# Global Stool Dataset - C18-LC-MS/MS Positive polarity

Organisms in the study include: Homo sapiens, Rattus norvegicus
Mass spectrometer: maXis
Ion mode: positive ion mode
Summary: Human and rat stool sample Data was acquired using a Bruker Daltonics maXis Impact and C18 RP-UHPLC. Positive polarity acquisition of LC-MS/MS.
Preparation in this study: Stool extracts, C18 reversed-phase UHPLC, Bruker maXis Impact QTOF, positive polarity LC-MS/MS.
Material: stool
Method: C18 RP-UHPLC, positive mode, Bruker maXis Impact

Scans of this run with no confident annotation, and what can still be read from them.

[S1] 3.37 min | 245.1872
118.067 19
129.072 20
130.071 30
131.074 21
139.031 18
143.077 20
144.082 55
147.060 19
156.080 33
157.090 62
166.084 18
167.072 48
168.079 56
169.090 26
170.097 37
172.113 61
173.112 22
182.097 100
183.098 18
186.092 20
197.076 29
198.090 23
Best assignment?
Fragments with one fitting formula: 172.113 C12H14N+. No confident formula. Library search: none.

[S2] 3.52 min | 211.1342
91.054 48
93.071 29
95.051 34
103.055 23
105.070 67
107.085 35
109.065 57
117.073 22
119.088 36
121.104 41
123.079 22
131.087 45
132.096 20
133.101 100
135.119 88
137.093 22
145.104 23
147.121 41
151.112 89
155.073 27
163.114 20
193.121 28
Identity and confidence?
Tentative composition C12H19O3+. This scan alone may not settle the call. Much of the strong signal is not assigned to this ion.

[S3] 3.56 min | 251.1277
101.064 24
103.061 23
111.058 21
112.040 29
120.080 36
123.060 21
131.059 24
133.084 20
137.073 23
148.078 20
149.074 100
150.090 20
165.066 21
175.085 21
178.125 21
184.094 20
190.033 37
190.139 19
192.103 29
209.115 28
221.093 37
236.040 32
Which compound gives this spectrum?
Fragments with one fitting formula: 120.080 C8H10N+. Possible markers: 120.080 (phenylalanine immonium). No confident formula. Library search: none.

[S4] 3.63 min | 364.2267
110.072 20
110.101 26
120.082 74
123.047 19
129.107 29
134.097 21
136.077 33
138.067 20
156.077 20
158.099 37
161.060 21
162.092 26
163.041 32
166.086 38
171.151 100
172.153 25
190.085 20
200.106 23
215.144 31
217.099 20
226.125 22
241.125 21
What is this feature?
Fragments with one fitting formula: 134.097 C9H12N+, 120.082 C8H10N+. Possible markers: 120.082 (phenylalanine immonium). No confident formula. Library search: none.

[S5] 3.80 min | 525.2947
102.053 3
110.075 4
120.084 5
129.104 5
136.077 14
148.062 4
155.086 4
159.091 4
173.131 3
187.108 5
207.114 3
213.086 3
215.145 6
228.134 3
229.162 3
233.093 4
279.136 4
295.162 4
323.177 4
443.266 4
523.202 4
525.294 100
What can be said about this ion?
Fragments with one fitting formula: 155.086 C12H11+, 136.077 C8H10NO+. Possible markers: 136.077 (tyrosine immonium). No confident formula. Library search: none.

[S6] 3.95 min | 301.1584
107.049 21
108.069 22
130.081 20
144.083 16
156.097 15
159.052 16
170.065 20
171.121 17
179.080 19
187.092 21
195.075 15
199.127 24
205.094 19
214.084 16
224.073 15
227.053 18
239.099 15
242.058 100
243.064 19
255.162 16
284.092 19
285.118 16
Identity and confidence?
No confident formula. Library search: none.

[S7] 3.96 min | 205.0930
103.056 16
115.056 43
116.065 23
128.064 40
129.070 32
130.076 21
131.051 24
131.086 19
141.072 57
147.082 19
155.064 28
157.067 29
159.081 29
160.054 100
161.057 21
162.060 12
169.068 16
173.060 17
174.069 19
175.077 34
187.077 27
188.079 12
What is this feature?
Fragments with one fitting formula: 131.086 C10H11+, 129.070 C10H9+. No confident formula. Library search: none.

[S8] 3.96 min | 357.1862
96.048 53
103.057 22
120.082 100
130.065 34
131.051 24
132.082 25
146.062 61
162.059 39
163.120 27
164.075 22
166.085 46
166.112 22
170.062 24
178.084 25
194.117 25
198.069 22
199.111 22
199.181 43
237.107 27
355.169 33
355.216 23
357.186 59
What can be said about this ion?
Fragments with one fitting formula: 130.065 C9H8N+, 120.082 C8H10N+. Possible markers: 130.065 (indole methylene), 120.082 (phenylalanine immonium). No confident formula. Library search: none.

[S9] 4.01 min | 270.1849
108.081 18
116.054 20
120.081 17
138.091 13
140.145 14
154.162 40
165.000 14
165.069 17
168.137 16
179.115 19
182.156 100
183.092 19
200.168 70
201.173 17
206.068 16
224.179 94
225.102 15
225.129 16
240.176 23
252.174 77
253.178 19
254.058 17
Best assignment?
Mass differences fit H2O to 252.174, CH2O2 to 224.179. Fragments with one fitting formula: 120.081 C8H10N+, 108.081 C7H10N+. Possible markers: 120.081 (phenylalanine immonium). No confident formula. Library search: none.

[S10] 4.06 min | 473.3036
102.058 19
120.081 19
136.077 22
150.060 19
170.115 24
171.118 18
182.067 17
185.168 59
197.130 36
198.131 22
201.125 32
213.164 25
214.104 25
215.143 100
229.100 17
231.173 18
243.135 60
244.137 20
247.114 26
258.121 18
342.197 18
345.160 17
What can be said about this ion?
Fragments with one fitting formula: 171.118 C13H15+, 120.081 C8H10N+. Possible markers: 120.081 (phenylalanine immonium). No confident formula. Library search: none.

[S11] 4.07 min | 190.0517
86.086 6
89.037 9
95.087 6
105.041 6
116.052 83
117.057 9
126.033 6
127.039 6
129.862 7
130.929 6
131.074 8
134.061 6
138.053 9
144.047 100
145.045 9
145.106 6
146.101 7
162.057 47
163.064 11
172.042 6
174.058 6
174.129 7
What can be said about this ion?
Mass differences fit CO to 162.057. No confident formula. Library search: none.

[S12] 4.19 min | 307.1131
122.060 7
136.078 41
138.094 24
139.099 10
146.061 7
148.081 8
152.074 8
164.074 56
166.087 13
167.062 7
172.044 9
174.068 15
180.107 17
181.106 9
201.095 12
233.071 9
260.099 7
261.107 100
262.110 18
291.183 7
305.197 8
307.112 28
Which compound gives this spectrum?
Mass differences fit CH2O2 to 261.107. No confident formula. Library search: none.

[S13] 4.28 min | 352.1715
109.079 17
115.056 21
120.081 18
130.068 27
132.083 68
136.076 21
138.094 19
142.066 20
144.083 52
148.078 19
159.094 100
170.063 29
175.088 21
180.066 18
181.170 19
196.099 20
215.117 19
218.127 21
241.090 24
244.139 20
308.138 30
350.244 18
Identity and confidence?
Fragments with one fitting formula: 142.066 C10H8N+, 120.081 C8H10N+. Possible markers: 120.081 (phenylalanine immonium). No confident formula. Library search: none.

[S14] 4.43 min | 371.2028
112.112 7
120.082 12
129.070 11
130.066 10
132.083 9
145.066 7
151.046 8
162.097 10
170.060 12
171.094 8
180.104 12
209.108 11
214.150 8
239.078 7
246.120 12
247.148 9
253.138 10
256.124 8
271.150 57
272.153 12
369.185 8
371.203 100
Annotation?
Fragments with one fitting formula: 130.066 C9H8N+, 129.070 C10H9+, 120.082 C8H10N+, 112.112 C7H14N+. Possible markers: 130.066 (indole methylene), 120.082 (phenylalanine immonium). No confident formula. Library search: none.

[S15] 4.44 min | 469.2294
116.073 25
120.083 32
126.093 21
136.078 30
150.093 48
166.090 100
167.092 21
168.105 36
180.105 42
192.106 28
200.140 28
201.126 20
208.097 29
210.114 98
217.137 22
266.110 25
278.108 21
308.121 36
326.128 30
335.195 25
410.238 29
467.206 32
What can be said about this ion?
Fragments with one fitting formula: 150.093 C9H12NO+. No confident formula. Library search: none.

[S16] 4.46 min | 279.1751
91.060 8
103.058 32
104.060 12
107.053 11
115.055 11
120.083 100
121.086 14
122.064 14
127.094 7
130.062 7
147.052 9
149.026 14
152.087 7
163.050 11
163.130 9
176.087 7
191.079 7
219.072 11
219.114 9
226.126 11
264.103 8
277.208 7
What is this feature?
Fragments with one fitting formula: 115.055 C9H7+. No confident formula. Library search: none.

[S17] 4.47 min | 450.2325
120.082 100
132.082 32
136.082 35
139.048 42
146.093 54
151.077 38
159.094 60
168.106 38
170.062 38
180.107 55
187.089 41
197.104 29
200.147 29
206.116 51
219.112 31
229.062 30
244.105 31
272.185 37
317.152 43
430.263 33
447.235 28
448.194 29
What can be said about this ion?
Fragments with one fitting formula: 132.082 C9H10N+, 120.082 C8H10N+. Possible markers: 120.082 (phenylalanine immonium). No confident formula. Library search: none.

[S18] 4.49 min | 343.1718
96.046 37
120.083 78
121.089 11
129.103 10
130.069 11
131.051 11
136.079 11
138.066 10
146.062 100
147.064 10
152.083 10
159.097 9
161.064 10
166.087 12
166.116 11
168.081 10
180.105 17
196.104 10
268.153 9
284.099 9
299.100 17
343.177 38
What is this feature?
Fragments with one fitting formula: 129.103 C6H13N2O+, 96.046 C5H6NO+. No confident formula. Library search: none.

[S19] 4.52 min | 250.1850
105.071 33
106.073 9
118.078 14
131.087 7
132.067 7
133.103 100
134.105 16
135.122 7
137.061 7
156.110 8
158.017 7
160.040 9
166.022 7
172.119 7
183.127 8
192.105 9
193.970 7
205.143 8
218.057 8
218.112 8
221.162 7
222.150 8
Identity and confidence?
No confident formula. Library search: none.

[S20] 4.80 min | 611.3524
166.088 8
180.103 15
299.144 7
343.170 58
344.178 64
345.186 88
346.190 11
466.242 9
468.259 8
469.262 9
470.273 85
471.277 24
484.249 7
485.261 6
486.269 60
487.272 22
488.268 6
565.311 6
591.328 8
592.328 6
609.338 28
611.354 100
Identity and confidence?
Fragments with one fitting formula: 166.088 C9H12NO2+. Ranked ion formulas (unconfirmed): C31H51N2O10+ (score 0.08, explains 97%). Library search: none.

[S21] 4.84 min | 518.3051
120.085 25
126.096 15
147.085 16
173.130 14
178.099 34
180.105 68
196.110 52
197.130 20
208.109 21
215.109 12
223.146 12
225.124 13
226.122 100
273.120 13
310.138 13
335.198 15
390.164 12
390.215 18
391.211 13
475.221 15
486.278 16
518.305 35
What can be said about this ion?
Mass differences fit CH4O to 486.278. No confident formula. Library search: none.

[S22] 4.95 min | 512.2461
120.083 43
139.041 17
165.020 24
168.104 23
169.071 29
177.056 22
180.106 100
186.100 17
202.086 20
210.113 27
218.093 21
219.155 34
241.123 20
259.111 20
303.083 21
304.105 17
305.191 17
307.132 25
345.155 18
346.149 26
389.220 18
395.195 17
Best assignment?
No confident formula. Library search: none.
